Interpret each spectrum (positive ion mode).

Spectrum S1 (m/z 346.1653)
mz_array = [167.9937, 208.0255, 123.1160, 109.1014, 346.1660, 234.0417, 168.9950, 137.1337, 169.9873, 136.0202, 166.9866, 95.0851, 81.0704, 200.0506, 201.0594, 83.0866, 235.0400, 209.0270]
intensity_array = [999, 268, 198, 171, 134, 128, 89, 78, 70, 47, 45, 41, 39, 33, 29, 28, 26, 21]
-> Tentative composition C19H24NO5+. This spectrum alone may not be enough to confirm it. It comes off at 584 s.

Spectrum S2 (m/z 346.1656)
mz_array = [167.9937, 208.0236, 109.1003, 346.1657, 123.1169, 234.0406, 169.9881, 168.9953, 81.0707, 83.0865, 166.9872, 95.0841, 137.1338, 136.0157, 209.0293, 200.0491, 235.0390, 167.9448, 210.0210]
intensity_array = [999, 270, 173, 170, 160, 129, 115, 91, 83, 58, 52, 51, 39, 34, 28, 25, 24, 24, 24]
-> Tentative composition C19H24NO5+. This spectrum alone may not be enough to confirm it. It comes off at 587 s.

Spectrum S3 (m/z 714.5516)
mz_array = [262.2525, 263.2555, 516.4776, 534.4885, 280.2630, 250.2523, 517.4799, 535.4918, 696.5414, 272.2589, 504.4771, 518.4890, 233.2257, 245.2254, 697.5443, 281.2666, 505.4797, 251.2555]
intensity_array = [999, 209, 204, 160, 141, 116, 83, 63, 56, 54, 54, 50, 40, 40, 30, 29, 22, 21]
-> Tentatively the lipid HexCer 34:2;O3 (C40H75NO9, [M+H]+). It comes off at 595 s.
Peak assignments: 233.2257 C17H29+; 250.2523 C17H32N+; 262.2525 C18H32N+; 272.2589 C16H34NO2+; 280.2630 C18H34NO+; 504.4771 C33H62NO2+; 516.4776 C34H62NO2+; 534.4885 C34H64NO3+; 696.5414 C40H74NO8+ loss of H2O

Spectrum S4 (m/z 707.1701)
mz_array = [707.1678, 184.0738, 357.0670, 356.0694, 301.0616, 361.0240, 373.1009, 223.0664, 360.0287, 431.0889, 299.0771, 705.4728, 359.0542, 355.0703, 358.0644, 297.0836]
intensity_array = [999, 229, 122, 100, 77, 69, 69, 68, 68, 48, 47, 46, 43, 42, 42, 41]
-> Likely siloxane background ion. A better scan would help confirm this. It comes off at 600 s.

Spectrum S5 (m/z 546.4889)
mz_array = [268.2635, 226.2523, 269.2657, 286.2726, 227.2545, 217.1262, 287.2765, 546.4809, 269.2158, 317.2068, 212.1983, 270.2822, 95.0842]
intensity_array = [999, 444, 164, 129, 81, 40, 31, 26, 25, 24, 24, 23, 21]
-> Candidate ion formulas, none certain: C35H64NO3+, score 0.79. If right, neutral C35H63NO3, [M+H]+. Assuming C35H64NO3+: fragments: 286.2726 C17H36NO2+, 268.2635 C17H34NO+, 226.2523 C15H32N+. It comes off at 649 s.

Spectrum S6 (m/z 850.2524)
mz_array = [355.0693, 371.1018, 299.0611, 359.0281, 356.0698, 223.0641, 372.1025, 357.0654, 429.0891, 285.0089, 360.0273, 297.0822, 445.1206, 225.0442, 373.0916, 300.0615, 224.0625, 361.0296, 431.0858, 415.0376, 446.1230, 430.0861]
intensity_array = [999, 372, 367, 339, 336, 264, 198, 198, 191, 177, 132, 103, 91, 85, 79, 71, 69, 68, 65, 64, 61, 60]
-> Likely siloxane background ion. It comes off at 658 s.

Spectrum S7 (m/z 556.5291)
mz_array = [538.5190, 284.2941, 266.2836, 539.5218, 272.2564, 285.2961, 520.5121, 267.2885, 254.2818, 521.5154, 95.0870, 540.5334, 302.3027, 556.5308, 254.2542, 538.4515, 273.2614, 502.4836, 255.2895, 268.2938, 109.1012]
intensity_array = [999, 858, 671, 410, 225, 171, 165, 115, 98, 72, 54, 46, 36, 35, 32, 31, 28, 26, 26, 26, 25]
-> Probably Cer 34:0;O3, C34H69NO4, as [M+H]+. It comes off at 662 s.
Peak assignments: 266.2836 C18H36N+; 284.2941 C18H38NO+; 538.5190 C34H68NO3+ loss of H2O; 556.5308 C34H70NO4+ precursor

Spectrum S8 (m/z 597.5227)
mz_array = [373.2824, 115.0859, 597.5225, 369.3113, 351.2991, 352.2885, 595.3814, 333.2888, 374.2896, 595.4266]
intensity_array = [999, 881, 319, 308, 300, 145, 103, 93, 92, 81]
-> Likely formula C35H68N2O5 ([M+H]+, ion C35H69N2O5+). Class: Carboxylic acids and derivatives. It comes off at 665 s.
Peak assignments: 115.0859 C5H11N2O+; 351.2991 C21H39N2O2+; 369.3113 C21H41N2O3+; 374.2896 C20H40NO5+; 597.5225 C35H69N2O5+ precursor
Possible structures for C35H68N2O5 [M+H]+ (probability): CCCCCCCCCCCCCC(=O)OC(CCCCCCCCCCCCC)CC(=O)NC(CCCN)C(=O)O (in silico): 0.07; NAOrn 14:0/16:0, CCCCCCCCCCCCCC(=O)OC(CCCCCCCC)CCCCCCC(=O)NC(CCCN)C(=O)O: 0.05; CCCCCCCCCCCCCC(=O)OC(CCCCCCC)CCCCCCCC(=O)NC(CCCN)C(=O)O (in silico): 0.04; not listed: 0.84

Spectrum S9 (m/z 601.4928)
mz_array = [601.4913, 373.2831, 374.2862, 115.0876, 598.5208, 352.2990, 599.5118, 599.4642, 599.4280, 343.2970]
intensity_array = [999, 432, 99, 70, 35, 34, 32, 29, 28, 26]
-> Candidate ion formulas, none certain: C37H65N2O4+, score 0.16. It comes off at 667 s.

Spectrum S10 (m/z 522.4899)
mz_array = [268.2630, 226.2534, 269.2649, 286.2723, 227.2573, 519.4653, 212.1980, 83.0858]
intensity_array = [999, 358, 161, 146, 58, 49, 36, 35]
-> Candidate ion formulas, none certain: C33H64NO3+, score 0.44. It comes off at 668 s.

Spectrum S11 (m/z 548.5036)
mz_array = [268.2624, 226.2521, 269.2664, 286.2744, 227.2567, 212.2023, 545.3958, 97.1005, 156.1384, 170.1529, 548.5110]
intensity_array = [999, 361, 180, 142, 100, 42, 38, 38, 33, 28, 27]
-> Candidate ion formulas, none certain: C35H66NO3+, score 0.88. If right, neutral C35H65NO3, [M+H]+. Assuming C35H66NO3+: fragment formulas: 286.2744 C17H36NO2+, 268.2624 C17H34NO+, 226.2521 C15H32N+. It comes off at 674 s.

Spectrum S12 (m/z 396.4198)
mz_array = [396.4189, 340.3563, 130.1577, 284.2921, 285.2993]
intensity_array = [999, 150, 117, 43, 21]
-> The ion is C26H54NO+. A better scan would help confirm this. It comes off at 676 s.

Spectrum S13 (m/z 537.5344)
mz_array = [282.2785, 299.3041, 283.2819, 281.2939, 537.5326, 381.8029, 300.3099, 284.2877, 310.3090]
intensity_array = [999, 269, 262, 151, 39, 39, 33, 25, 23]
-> Tentatively N-[2-(hexadecanoylamino)ethyl]hexadecanamide, CCCCCCCCCCCCCCCC(=O)NCCNC(=O)CCCCCCCCCCCCCCC or a related isomer (C34H68N2O2, [M+H]+). Class: Fatty Acyls. It comes off at 715 s.
Peak assignments: 281.2939 C18H37N2+; 282.2785 C18H36NO+; 299.3041 C18H39N2O+; 537.5326 C34H69N2O2+ precursor
Possible structures for C34H68N2O2 [M+H]+ (probability): N-[2-(hexadecanoylamino)ethyl]hexadecanamide, CCCCCCCCCCCCCCCC(=O)NCCNC(=O)CCCCCCCCCCCCCCC: 0.68; not listed: 0.32

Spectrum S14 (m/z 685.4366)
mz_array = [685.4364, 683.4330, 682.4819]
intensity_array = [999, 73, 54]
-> Likely siloxane background ion. A better scan would help confirm this. It comes off at 736 s.

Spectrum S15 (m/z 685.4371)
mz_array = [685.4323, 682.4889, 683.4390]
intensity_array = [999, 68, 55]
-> Likely siloxane background ion. A better scan would help confirm this. It comes off at 738 s.

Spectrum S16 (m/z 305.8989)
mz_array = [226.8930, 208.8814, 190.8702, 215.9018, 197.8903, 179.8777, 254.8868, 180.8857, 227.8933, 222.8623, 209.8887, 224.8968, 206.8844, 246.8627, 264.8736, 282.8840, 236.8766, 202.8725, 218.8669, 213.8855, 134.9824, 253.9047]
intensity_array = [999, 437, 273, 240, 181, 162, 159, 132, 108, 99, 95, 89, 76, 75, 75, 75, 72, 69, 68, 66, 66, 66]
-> Likely inorganic or metal-containing ion. It comes off at 798 s.

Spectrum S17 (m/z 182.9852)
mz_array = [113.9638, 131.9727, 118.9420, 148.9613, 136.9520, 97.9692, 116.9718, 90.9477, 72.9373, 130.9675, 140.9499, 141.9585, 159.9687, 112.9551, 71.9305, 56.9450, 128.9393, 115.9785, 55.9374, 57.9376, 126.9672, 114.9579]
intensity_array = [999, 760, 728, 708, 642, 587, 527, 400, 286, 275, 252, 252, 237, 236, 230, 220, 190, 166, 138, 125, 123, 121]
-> Likely inorganic or metal-containing ion. It comes off at 802 s.

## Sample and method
Source given for the study: food metagenome
Mass spectrometer: maXis
Extract: ethanol
Method: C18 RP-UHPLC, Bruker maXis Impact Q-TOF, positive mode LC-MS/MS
Material: food and beverage
Dataset: Global Foodomics dataset 3500
Repository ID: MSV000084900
